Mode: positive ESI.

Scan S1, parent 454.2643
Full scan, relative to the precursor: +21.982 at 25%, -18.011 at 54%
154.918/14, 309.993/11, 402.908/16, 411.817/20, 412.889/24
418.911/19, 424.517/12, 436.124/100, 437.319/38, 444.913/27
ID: No confident formula. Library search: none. tR 3986 s. Energy setting: 35.

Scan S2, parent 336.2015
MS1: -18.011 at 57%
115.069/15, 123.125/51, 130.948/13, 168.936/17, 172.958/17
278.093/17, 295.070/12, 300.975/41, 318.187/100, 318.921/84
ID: No confident formula. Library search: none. tR 4020 s. Energy setting: 35.

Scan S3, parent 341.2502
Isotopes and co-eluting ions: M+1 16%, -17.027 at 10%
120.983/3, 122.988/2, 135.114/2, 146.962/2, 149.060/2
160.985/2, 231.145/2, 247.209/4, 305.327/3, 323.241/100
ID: Formula candidates: C20H37O2S+, score 0.19. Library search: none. tR 4061 s. Energy setting: 35.

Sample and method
MS platform: LTQ-FT (Thermo Fisher Scientific)
Sample: blank injection
Study: LC-MS analysis of parsley
Accession: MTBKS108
